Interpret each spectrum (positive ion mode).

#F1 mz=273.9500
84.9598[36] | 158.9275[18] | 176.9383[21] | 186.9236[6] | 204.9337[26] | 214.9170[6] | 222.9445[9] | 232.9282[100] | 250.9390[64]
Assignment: Likely inorganic or metal-containing ion. Retention time: 0.1 min.

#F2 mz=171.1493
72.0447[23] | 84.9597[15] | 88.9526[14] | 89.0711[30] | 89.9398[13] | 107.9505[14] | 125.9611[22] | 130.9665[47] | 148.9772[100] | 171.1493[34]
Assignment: Main product ions: 89.0711 C3H9N2O+, 72.0447 C3H6NO+. Best ion formula, uncertain: C9H19N2O+. Much of the strong signal is not assigned to this ion. Retention time: 0.1 min.

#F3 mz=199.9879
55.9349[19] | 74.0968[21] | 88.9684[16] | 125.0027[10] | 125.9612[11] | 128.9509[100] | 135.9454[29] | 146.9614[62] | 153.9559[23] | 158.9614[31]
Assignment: Likely inorganic or metal-containing ion. Retention time: 0.1 min.

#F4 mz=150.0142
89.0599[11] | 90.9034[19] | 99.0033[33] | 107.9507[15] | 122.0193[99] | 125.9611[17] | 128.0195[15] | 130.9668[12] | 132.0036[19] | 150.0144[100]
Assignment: Likely inorganic or metal-containing ion. This scan alone may not settle the call. Retention time: 0.2 min.

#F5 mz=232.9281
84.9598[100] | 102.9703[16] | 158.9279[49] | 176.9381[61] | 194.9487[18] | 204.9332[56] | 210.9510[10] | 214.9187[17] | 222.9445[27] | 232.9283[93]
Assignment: Likely inorganic or metal-containing ion. Retention time: 0.2 min.

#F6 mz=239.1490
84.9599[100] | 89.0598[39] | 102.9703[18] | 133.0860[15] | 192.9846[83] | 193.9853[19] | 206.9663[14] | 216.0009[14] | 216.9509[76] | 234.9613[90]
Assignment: Assigned ions: 133.0860 C6H13O3+, 89.0598 C4H9O2+. Ion formula C10H23O6+; adduct and structure open. Much of the strong signal is not assigned to this ion. Retention time: 0.2 min.

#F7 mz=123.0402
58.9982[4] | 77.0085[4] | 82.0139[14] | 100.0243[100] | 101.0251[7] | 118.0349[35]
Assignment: Likely magnesium adduct ion: MgC4H7N2O+. Retention time: 0.2 min.

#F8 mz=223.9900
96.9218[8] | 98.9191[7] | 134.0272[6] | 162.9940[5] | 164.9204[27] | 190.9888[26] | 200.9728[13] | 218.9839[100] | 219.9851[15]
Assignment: Likely inorganic or metal-containing ion. Retention time: 0.2 min.

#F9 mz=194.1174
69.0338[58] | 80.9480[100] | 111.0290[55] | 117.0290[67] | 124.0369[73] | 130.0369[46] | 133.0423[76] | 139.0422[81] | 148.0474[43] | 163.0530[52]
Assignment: Best ion formula, uncertain: C11H16NO2+. Much of the strong signal is not assigned to this ion. Retention time: 0.2 min.

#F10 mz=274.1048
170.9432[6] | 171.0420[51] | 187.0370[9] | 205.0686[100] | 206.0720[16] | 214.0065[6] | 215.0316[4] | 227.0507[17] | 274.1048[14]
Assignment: Fragments: 215.0316 C10H8NaO4+, 187.0370 C9H8NaO3+, 171.0420 C9H8NaO2+. Best ion formula, uncertain: C13H17NNaO4+. Retention time: 0.3 min.

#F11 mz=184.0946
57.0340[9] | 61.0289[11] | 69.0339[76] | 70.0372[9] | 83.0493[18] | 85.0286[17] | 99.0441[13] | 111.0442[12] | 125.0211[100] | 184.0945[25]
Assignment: [M+Na]+ of C7H15NO3; best candidate, uncertain: Carnitine, C[N+](C)(C)CC(O)CC(=O)O. This scan alone may not settle the call. Retention time: 0.3 min.
Ranked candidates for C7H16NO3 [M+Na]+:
Carnitine, C[N+](C)(C)CC(O)CC(=O)O: 0.60
something else: 0.40

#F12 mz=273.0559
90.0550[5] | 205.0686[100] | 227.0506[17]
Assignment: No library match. Formula: undetermined. Neutral losses: CH2O2 to 227.0506. Small ions: 90.0550 C3H8NO2+. Retention time: 0.3 min.

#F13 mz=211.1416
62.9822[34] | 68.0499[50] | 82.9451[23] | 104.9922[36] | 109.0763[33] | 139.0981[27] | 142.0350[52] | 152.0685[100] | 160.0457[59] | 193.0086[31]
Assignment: Ion formula C9H20N2NaO2+; adduct and structure open. This ion alone may not settle the call. Retention time: 0.3 min.

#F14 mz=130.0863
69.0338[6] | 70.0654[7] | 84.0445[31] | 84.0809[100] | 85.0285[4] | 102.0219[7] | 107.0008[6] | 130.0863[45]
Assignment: Fragment formulas: 84.0809 C5H10N+, 84.0445 C4H6NO+, 70.0654 C4H8N+, 69.0338 C4H5O+. [M+H]+ of C6H11NO2; best candidate, uncertain: Pipecolic acid, O=C(O)C1CCCCN1. Class: Carboxylic acids and derivatives. Retention time: 0.3 min.
Ranked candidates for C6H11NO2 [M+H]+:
Pipecolic acid, O=C(O)C1CCCCN1: 0.59
something else: 0.41

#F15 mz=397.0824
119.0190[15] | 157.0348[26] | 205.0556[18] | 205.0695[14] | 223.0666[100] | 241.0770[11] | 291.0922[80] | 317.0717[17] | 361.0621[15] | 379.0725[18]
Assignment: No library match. Candidate ion formulas, none certain: C18H16F3N2O3S+ 0.52. The first would be C18H15F3N2O3S as [M+H]+. If C18H16F3N2O3S+: peaks explained: 379.0725 C18H14F3N2O2S+, 361.0621 C18H12F3N2OS+, 317.0717 C16H11F2N2O3+, 291.0922 C18H12FN2O+. Neutral losses: H2O to 379.0725, 2 H2O to 361.0621. Retention time: 0.4 min.

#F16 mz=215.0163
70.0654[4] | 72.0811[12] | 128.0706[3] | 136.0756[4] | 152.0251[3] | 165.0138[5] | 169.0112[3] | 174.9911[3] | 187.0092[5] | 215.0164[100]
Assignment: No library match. Formula: undetermined. Neutral losses: CH2O2 to 169.0112. Retention time: 0.4 min.

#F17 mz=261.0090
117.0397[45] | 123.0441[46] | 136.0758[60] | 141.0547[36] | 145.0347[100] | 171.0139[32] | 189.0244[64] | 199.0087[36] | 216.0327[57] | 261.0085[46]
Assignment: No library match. Formula: undetermined. Retention time: 0.4 min.

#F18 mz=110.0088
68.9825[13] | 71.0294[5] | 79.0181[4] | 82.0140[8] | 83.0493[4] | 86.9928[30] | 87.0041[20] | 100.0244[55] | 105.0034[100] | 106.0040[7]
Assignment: Likely magnesium adduct ion: MgC3H4NO2+. Retention time: 0.4 min.

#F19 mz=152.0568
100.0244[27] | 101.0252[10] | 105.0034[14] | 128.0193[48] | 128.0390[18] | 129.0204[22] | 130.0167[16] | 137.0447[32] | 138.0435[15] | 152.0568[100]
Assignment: Best ion formula, uncertain: C5H6N5O+. Retention time: 0.4 min.

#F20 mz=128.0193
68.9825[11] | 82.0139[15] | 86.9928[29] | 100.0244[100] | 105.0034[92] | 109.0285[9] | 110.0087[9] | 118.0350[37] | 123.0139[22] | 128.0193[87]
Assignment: Likely magnesium adduct ion: MgC3H6NO3+. Retention time: 0.4 min.

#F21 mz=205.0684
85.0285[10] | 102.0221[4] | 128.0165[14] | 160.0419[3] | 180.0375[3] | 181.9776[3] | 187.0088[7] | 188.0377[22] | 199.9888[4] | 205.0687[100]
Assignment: Ion formula C6H14NaO6+; adduct and structure open. This scan alone may not settle the call. Retention time: 0.4 min.

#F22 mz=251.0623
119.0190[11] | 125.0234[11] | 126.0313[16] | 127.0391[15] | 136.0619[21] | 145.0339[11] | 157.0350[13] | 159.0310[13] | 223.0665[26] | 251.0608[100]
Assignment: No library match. Formula: undetermined. Neutral losses: CO to 223.0665. Retention time: 0.5 min.

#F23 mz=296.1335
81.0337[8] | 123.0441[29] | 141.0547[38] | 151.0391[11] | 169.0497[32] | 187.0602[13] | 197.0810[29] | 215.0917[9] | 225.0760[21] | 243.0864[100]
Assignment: Fragments: 243.0864 C11H15O6+, 225.0760 C11H13O5+, 197.0810 C10H13O4+, 169.0497 C8H9O4+, 141.0547 C7H9O3+, 123.0441 C7H7O2+. A weak lead: MG 8:2;O4, C11H18O8, [M+NH4]+. Retention time: 0.5 min.

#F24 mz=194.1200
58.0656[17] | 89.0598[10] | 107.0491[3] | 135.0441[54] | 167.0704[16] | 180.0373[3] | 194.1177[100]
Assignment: Fragment formulas: 135.0441 C8H7O2+, 58.0656 C3H8N+. C11H16NO2+; most likely C11H15NO2 as [M+H]+. No structure assigned. Retention time: 0.5 min.
Ranked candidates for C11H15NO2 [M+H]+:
Butyl 4-aminobenzoate, CCCCOC(=O)c1ccc(N)cc1: 0.20
pentyl pyridine-4-carboxylate, CCCCCOC(=O)c1ccncc1: 0.04
something else: 0.76

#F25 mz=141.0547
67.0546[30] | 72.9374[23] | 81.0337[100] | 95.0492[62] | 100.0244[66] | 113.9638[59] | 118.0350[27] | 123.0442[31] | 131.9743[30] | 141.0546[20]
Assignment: Assigned ions: 123.0442 C7H7O2+, 95.0492 C6H7O+, 81.0337 C5H5O+, 67.0546 C5H7+. Ion formula C7H9O3+; adduct and structure open. Much of the strong signal is not assigned to this ion. Retention time: 0.5 min.

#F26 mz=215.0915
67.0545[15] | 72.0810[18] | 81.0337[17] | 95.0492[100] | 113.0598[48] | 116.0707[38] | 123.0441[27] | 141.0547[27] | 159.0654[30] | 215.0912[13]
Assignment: Fragment formulas: 159.0654 C7H11O4+, 113.0598 C6H9O2+, 95.0492 C6H7O+. Best ion formula, uncertain: C10H15O5+. Retention time: 0.5 min.

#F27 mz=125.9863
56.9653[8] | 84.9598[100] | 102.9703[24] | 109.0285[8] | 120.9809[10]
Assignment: Likely calcium adduct ion: CaC3H4NO2+. Retention time: 0.5 min.

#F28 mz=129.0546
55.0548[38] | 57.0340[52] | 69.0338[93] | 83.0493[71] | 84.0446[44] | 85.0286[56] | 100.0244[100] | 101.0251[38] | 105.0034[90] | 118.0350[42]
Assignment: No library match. Formula: undetermined. Neutral losses: CH2O2 to 83.0493, C2H4O2 to 69.0338, C2H2O3 to 55.0548. Small ions: 85.0286 C4H5O2+, 69.0338 C4H5O+, 57.0340 C3H5O+. Retention time: 0.6 min.

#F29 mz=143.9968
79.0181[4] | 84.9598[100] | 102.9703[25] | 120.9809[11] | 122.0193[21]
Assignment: Likely inorganic or metal-containing ion. Retention time: 0.6 min.

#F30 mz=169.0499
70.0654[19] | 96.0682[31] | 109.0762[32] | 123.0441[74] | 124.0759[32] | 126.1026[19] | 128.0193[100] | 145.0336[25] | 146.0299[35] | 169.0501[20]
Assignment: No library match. Formula: undetermined. Neutral losses: CH2O2 to 123.0441. Retention time: 0.6 min.

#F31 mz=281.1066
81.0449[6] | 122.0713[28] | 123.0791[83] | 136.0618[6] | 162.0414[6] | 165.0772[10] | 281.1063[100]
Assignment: Fragments: 165.0772 C7H9N4O+, 122.0713 C6H8N3+, 81.0449 C4H5N2+. [M+H]+ of C12H16N4O2S; best candidate, uncertain: Cc1ncc(Cn2c(C)c(CCO)sc2=O)c(N)n1. Retention time: 0.6 min.
Ranked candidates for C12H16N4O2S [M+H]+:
Cc1ncc(Cn2c(C)c(CCO)sc2=O)c(N)n1: 0.66
something else: 0.34

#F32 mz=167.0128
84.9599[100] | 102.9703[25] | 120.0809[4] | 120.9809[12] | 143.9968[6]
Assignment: Likely inorganic or metal-containing ion. Retention time: 0.6 min.

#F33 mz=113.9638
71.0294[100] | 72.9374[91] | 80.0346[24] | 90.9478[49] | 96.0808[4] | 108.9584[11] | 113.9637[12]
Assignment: Likely iron adduct ion: FeC2H4NO+. Retention time: 0.6 min.

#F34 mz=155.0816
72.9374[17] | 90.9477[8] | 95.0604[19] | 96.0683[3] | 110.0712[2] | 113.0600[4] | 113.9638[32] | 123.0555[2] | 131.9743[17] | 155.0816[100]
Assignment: Likely inorganic or metal-containing ion. Retention time: 0.6 min.

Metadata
Source given for the study: environmental samples
Instrument: Q Exactive
Preparation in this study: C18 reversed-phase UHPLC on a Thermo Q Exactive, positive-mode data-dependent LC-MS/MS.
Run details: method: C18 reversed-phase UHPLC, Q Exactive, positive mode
Data set: EMP 500 Metabolomics
